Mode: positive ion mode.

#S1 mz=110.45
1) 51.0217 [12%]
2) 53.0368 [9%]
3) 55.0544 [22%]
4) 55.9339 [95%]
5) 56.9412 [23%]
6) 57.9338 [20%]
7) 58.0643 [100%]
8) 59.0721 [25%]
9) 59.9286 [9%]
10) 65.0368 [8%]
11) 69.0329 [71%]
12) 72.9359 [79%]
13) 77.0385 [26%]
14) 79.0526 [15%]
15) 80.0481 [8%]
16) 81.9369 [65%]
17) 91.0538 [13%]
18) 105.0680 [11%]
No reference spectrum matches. No formula scored well. RT 811 s.

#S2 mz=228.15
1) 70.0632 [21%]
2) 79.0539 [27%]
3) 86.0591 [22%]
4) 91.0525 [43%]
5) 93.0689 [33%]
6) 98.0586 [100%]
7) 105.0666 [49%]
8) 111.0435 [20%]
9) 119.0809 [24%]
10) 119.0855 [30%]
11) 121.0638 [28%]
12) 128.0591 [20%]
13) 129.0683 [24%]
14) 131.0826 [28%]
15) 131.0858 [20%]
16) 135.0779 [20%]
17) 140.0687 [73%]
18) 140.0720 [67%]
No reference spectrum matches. No formula scored well. Low-mass fragments fit 131.0858 C10H11+, 119.0855 C9H11+, 79.0539 C6H7+. RT 811 s.

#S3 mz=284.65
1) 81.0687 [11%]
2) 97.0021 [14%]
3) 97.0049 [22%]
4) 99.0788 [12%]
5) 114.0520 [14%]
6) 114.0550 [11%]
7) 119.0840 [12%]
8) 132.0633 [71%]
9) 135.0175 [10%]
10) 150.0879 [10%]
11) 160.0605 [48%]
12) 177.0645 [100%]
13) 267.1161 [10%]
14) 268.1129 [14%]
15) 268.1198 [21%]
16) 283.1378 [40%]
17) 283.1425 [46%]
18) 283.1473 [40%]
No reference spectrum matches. No formula scored well. RT 811 s.

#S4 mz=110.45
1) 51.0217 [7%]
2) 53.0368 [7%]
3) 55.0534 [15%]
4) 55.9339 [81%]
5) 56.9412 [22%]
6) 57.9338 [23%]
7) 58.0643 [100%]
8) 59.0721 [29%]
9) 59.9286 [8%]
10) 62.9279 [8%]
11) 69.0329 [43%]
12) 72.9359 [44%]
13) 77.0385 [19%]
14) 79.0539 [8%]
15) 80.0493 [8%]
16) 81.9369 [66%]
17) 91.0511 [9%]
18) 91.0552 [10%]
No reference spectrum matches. No formula scored well. RT 812 s.

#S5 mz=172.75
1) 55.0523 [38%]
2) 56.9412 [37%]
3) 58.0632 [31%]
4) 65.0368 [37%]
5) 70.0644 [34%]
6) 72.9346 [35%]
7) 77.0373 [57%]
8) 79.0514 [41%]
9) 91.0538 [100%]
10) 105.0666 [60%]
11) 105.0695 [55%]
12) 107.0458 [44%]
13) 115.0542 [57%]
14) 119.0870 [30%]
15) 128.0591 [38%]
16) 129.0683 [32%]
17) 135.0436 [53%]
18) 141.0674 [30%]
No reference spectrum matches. No formula scored well. RT 812 s.

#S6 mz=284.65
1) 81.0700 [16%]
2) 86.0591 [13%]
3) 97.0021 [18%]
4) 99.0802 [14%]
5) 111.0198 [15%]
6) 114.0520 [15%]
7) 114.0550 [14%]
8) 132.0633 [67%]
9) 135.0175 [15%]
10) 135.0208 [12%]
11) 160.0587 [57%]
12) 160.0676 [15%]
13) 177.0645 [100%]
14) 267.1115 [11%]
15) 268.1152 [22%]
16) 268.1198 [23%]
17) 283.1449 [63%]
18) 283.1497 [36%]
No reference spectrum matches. No formula scored well. Low-mass fragments fit 81.0700 C6H9+. RT 812 s.

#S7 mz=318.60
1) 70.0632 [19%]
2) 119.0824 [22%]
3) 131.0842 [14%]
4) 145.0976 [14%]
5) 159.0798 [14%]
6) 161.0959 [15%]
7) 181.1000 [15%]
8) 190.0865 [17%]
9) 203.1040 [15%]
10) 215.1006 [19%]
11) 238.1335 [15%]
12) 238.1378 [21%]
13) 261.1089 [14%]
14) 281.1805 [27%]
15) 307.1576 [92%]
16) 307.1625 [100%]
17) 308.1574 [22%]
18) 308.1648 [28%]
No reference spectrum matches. No formula scored well. RT 812 s.

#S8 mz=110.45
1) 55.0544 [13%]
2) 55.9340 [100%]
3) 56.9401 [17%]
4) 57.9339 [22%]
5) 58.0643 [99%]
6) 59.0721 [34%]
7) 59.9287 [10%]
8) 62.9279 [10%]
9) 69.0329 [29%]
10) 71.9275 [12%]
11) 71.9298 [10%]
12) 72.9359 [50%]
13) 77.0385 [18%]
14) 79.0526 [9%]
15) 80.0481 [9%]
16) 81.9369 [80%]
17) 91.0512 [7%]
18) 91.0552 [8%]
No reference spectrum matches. No formula scored well. RT 812 s.

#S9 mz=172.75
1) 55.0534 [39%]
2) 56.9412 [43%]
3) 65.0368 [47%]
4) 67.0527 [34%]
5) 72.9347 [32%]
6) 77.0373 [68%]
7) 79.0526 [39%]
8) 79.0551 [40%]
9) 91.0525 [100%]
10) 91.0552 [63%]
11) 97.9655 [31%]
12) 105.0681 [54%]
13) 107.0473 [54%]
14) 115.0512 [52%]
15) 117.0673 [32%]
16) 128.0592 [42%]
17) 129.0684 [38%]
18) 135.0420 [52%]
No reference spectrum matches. No formula scored well. RT 812 s.

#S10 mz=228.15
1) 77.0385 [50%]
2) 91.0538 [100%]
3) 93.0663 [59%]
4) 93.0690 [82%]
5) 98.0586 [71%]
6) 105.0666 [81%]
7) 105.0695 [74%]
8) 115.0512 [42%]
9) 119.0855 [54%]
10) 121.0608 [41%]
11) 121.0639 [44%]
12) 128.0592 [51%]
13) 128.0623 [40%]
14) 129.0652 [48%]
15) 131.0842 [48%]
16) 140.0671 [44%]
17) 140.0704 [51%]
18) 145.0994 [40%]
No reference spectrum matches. No formula scored well. Low-mass fragments fit 119.0855 C9H11+, 105.0695 C8H9+, 91.0538 C7H7+, 77.0385 C6H5+. RT 813 s.

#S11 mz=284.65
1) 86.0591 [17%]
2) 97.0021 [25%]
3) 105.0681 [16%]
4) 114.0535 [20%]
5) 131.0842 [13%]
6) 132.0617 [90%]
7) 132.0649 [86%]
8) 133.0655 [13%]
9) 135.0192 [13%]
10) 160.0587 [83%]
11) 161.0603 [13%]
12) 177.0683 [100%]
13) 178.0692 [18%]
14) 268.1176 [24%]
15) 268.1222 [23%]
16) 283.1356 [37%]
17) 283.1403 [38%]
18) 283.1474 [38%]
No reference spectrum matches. No formula scored well. RT 813 s.

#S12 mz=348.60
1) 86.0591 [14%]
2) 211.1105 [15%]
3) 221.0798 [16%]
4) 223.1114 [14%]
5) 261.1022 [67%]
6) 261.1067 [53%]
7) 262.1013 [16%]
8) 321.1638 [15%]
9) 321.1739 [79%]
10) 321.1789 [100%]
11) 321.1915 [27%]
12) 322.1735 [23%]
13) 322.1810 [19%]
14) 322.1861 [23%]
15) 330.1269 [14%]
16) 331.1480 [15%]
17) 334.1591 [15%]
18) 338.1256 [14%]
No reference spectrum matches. No formula scored well. RT 813 s.

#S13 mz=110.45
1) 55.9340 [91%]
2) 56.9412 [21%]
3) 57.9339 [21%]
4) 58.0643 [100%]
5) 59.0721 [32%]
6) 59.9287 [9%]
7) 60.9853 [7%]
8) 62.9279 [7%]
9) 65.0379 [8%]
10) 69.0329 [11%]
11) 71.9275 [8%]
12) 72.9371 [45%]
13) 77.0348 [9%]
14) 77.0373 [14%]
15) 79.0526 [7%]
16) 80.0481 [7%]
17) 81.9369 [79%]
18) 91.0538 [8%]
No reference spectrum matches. No formula scored well. RT 813 s.

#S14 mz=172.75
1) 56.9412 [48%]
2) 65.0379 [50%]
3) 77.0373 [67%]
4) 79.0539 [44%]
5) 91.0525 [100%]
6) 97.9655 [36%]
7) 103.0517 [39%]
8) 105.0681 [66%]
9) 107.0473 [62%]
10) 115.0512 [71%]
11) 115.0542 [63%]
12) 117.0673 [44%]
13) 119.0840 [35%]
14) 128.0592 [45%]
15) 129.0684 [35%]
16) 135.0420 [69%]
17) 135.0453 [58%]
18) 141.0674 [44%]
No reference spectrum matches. No formula scored well. RT 813 s.

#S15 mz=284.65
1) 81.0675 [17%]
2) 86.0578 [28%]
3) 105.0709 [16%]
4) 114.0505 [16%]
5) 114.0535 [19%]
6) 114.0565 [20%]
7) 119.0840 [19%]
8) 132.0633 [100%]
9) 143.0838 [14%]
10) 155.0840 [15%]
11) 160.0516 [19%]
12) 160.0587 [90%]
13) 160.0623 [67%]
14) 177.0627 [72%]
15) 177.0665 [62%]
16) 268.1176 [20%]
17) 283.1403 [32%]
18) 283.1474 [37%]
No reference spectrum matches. No formula scored well. RT 813 s.

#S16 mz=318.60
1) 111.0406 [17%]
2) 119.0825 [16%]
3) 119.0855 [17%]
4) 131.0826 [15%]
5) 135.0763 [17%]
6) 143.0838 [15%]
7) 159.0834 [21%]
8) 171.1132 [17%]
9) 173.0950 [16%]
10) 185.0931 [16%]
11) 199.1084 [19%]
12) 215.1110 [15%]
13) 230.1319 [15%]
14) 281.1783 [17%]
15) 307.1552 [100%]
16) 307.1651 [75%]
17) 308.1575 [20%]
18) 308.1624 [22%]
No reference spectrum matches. No formula scored well. RT 813 s.

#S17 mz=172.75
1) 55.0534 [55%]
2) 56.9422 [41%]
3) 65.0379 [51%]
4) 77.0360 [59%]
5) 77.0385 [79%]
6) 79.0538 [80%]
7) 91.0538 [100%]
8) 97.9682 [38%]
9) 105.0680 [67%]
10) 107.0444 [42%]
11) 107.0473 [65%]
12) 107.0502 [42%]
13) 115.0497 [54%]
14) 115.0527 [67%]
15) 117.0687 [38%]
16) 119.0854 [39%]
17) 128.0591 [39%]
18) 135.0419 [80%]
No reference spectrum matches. No formula scored well. RT 814 s.

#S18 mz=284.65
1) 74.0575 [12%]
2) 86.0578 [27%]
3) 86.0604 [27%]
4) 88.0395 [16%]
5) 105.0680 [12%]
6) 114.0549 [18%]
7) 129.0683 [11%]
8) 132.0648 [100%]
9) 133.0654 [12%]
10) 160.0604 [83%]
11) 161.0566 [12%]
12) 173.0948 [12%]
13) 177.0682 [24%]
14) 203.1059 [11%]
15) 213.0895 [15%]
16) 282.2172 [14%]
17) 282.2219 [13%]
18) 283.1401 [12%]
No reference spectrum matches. No formula scored well. RT 814 s.

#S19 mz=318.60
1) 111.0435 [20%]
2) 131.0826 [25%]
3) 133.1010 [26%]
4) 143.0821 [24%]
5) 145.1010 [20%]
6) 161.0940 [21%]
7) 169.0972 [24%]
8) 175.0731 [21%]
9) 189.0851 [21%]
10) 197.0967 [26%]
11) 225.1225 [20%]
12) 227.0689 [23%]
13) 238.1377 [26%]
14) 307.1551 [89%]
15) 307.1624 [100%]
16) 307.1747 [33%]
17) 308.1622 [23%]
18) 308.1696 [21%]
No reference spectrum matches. No formula scored well. RT 814 s.

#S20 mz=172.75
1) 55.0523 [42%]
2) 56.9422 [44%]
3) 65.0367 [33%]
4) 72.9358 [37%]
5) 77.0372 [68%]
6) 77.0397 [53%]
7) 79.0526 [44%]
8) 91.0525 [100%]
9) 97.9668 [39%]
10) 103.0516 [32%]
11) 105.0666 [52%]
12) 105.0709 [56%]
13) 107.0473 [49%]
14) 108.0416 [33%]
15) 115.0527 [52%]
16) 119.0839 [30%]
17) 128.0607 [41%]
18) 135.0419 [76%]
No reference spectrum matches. No formula scored well. RT 815 s.

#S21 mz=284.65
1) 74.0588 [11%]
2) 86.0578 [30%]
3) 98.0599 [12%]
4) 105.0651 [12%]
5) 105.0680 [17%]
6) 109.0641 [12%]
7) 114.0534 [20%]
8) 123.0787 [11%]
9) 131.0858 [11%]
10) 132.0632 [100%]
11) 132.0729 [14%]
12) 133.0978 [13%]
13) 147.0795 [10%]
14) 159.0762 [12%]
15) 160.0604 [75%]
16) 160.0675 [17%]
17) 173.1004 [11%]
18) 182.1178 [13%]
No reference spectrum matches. No formula scored well. RT 815 s.

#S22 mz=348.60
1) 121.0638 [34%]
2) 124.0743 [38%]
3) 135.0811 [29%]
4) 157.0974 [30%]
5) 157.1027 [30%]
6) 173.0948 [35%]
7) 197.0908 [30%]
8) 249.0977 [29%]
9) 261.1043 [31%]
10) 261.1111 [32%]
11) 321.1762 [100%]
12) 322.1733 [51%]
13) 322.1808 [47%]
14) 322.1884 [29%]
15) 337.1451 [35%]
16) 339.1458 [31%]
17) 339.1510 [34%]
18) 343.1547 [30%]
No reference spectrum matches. No formula scored well. RT 815 s.

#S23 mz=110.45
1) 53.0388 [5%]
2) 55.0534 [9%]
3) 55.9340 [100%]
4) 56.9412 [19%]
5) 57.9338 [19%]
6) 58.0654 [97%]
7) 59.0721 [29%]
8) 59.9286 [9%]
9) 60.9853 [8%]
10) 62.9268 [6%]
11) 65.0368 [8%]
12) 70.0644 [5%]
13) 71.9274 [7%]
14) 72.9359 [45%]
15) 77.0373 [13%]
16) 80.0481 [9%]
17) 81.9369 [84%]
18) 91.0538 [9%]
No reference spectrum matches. No formula scored well. RT 815 s.

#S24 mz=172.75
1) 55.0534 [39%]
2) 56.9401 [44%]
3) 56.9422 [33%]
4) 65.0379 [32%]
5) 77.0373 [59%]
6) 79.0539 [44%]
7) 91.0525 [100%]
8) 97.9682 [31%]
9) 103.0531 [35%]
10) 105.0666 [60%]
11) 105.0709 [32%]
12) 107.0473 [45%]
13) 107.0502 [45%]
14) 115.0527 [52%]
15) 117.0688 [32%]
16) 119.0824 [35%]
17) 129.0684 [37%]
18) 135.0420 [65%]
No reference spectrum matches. No formula scored well. RT 815 s.

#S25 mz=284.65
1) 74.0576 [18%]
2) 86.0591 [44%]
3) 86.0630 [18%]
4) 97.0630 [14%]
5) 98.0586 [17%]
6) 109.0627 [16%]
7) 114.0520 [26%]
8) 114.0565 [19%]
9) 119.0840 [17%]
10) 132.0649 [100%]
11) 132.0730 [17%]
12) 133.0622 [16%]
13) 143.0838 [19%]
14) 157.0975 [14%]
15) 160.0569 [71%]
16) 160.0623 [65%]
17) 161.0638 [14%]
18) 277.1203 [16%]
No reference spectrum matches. No formula scored well. RT 815 s.

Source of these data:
Source given for the study: Water
Method: in-house method, reversed-phase LC-HRMS
Material: drinking water passive sampler extract
Keywords: Network
